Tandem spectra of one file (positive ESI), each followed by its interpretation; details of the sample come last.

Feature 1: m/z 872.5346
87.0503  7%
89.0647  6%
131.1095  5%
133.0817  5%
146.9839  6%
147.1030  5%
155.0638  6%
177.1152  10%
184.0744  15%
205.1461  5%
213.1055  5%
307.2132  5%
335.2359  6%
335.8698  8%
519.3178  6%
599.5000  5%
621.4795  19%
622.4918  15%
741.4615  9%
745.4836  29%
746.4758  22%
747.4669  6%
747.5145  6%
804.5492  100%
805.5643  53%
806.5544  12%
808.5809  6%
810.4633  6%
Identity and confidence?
Tentative composition C47H80NNaO10P+. This ion alone may not settle the call. It comes off at 546 s.
Assigned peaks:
  307.2132 C15H31O6+
  147.1030 C7H15O3+
  146.9839 C4H4O4P+

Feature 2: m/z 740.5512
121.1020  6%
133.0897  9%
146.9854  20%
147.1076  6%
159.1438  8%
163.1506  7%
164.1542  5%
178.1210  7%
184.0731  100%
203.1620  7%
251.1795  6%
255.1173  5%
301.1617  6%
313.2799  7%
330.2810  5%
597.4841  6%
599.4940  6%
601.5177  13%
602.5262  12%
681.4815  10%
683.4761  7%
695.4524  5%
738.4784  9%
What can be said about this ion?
Probably PC O-34:4, C42H78NO7P, as [M+H]+. It comes off at 566 s.
Assigned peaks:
  681.4815 C39H70O7P+ (loss of C3H9N)
  602.5262 C35H73NO4P+ (loss of C7H6O3)
  601.5177 C39H69O4+ (loss of C3H10NO3P)
  330.2810 C22H36NO+
  255.1173 C20H15+
  251.1795 C19H23+
  146.9854 C4H4O4P+
  121.1020 C9H13+

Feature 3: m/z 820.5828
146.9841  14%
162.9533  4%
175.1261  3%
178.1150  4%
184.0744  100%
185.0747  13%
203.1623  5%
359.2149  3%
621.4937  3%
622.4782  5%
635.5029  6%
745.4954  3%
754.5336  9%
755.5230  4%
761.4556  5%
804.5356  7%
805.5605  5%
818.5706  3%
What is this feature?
Tentative composition C47H83NO8P+. It comes off at 574 s.
Assigned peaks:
  754.5336 C42H77NO8P+ (loss of C5H6)
  622.4782 C33H69NO7P+ (loss of C14H14O)
  146.9841 C4H4O4P+

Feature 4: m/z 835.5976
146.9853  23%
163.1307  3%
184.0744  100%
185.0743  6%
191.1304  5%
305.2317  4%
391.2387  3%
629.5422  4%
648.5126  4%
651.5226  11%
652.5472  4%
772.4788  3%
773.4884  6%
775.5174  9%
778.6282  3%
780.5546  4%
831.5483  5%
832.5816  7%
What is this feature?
Probably PC 40:6, C48H84NO8P, as [M+H]+. The selected precursor is its M+1 isotope peak. It comes off at 584 s.

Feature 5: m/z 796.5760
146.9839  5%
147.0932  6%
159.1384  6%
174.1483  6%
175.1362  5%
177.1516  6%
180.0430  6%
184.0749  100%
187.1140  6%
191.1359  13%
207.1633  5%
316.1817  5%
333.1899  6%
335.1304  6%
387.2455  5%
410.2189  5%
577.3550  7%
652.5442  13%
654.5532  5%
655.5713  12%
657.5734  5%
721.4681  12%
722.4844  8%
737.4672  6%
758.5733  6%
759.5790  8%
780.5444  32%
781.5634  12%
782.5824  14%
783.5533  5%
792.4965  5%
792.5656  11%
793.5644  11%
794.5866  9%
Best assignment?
C45H83NO8P+; most likely C45H82NO8P as [M+H]+. No structure assigned. It comes off at 595 s.
Assigned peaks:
  781.5634 C44H80NO8P+•
  758.5733 C42H81NO8P+ (loss of C3H2)
  655.5713 C43H75O4+ (loss of C2H8NO4P)
  652.5442 C39H75NO4P+ (loss of C6H8O4)
  180.0430 C5H11NO4P+
  174.1483 C9H20NO2+
  159.1384 C9H19O2+
  146.9839 C4H4O4P+

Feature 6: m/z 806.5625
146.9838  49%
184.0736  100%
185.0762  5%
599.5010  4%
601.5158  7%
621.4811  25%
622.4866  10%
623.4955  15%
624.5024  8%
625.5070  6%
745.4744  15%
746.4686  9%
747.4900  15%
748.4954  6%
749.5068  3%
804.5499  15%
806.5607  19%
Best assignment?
C46H81NO8P+; most likely C46H80NO8P as [M+H]+. No structure assigned. Class: Glycerophospholipids. A better scan would help confirm this. It comes off at 606 s.
Assigned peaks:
  624.5024 C40H66NO4+ (loss of C6H15O4P)
  621.4811 C40H63NO4+•
  146.9838 C4H4O4P+

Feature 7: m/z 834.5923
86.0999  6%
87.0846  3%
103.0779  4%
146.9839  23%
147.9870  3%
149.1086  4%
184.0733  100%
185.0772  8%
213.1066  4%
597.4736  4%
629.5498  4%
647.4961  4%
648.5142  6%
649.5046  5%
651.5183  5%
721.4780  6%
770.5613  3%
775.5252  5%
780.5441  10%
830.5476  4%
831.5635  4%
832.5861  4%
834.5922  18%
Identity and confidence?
C48H85NO8P+; most likely C48H84NO8P as [M+H]+. No structure assigned. It comes off at 607 s.
Assigned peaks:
  780.5441 C48H77O6P+•
  775.5252 C45H76O8P+ (loss of C3H9N)
  721.4780 C41H70O8P+ (loss of C7H15N)
  648.5142 C39H71NO4P+ (loss of C9H14O4)
  629.5498 C41H73O4+
  146.9839 C4H4O4P+

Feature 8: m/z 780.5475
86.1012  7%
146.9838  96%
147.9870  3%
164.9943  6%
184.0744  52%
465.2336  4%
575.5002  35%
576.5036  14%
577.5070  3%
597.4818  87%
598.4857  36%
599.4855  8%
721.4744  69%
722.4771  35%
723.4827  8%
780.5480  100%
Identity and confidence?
C42H80NNaO8P+; most likely C42H80NO8P as [M+Na]+. No structure assigned. Class: Glycerophospholipids. It comes off at 615 s.
Assigned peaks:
  780.5480 C42H80NNaO8P+ (precursor)
  721.4744 C39H71NaO8P+ (loss of C3H9N)
  146.9838 C4H4O4P+

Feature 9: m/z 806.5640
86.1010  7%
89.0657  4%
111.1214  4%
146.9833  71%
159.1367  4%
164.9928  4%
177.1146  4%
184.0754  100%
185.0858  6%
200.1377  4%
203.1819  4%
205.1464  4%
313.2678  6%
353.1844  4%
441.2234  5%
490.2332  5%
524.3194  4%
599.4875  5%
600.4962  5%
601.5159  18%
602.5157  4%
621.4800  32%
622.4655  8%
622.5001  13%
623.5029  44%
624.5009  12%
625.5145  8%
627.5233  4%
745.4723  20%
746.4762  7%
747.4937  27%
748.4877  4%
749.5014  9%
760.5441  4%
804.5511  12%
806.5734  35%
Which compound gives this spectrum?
C46H81NO8P+; most likely C46H80NO8P as [M+H]+. No structure assigned. A better scan would help confirm this. It comes off at 639 s.
Assigned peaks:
  806.5734 C46H81NO8P+ (precursor)
  748.4877 C42H71NO8P+ (loss of C4H10)
  747.4937 C43H72O8P+ (loss of C3H9N)
  621.4800 C40H63NO4+•
  602.5157 C38H68NO4+
  146.9833 C4H4O4P+

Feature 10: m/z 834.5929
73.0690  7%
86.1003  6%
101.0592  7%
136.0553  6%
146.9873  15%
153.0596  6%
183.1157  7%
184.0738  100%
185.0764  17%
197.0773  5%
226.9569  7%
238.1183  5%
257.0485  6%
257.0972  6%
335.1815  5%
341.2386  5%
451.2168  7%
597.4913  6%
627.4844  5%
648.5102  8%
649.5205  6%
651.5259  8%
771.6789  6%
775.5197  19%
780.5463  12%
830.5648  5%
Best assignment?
C48H85NO8P+; most likely C48H84NO8P as [M+H]+. No structure assigned. Class: Glycerophospholipids. It comes off at 644 s.
Assigned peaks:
  780.5463 C48H77O6P+•
  648.5102 C39H71NO4P+ (loss of C9H14O4)
  597.4913 C39H65O4+
  335.1815 C26H23+
  257.0972 C19H13O+
  101.0592 C5H9O2+

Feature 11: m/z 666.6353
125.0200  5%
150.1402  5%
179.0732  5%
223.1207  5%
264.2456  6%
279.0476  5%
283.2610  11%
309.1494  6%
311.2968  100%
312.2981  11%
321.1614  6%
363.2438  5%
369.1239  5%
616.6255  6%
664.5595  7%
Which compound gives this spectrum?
Tentative composition C42H84NO4+. It comes off at 662 s.
Structure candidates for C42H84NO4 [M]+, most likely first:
  30% dimethylbis[2-(octadecanoyloxy)ethyl]azanium, CCCCCCCCCCCCCCCCCC(=O)OCC[N+](C)(C)CCOC(=O)CCCCCCCCCCCCCCCCC
  70% other
Assigned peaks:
  311.2968 C20H39O2+

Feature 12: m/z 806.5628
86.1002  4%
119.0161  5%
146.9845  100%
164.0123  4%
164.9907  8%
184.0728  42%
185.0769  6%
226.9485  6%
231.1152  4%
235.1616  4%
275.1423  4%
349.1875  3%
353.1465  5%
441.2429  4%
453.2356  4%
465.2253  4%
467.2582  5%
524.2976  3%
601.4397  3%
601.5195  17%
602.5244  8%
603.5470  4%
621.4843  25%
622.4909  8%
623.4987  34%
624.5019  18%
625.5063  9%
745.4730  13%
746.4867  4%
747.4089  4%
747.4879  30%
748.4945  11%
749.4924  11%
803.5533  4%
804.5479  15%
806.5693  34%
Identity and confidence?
Tentative composition C44H82NNaO8P+. It comes off at 704 s.
Assigned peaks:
  806.5693 C44H82NNaO8P+ (precursor)
  749.4924 C40H73NNaO8P+•
  748.4945 C40H72NNaO8P+ (loss of C4H10)
  622.4909 C35H70NNaO4P+ (loss of C9H12O4)
  467.2582 C25H40O6P+
  146.9845 C4H4O4P+

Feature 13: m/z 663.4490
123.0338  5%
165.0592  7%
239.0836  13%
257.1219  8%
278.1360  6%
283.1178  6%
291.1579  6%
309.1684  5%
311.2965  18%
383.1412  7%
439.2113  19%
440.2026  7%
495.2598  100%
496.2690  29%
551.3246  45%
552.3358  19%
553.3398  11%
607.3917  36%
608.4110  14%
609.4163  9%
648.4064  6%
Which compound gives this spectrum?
[M+H]+ of C42H63O4P, probably Tris(2,4-di-tert-butylphenyl)phosphate, CC(C)(C)c1ccc(OP(=O)(Oc2ccc(C(C)(C)C)cc2C(C)(C)C)Oc2ccc(C(C)(C)C)cc2C(C)(C)C)c(C(C)(C)C)c1. It comes off at 718 s.

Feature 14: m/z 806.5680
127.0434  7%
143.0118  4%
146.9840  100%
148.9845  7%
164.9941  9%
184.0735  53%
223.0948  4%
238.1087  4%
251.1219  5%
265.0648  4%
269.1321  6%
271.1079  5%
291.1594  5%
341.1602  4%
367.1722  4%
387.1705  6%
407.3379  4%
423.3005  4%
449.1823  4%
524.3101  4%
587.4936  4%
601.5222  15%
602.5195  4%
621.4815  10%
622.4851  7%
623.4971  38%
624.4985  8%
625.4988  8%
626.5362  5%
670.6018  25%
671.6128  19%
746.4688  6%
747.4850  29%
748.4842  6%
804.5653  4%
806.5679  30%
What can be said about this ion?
Probably PC 38:6, C46H80NO8P, as [M+H]+. It comes off at 764 s.
Assigned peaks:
  621.4815 C34H70O7P+ (loss of C12H11NO)
  601.5222 C39H69O4+
  423.3005 C25H44O3P+
  387.1705 C22H28O4P+
  367.1722 C26H23O2+
  291.1594 C17H23O4+
  271.1079 C13H20O4P+
  164.9941 C4H6O5P+
  146.9840 C4H4O4P+

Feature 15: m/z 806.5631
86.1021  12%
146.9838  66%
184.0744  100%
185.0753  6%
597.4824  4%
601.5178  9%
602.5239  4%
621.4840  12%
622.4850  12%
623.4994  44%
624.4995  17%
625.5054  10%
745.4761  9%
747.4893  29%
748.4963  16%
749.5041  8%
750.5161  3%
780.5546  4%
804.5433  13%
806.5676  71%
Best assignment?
Tentative composition C44H82NNaO8P+. It comes off at 792 s.
Assigned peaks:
  806.5676 C44H82NNaO8P+ (precursor)
  747.4893 C41H73NaO8P+ (loss of C3H9N)
  146.9838 C4H4O4P+

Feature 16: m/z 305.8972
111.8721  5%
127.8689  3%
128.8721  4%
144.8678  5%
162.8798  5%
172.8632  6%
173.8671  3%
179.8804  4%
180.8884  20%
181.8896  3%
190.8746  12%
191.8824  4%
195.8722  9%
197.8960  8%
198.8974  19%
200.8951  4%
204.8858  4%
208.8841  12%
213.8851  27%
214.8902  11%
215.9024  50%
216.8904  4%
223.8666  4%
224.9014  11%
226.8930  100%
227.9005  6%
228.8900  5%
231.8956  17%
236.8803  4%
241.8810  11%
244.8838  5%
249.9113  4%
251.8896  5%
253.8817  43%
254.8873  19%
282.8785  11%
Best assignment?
Reads as inorganic or metal-containing ion. It comes off at 842 s.

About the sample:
Sample origin: Mus musculus
Instrument: maXis 4G
Material: esophagus
Treatment: PLT bile acid gavage
Extract: methanol-water (7:3)
Study: Bile acids gavage experiment
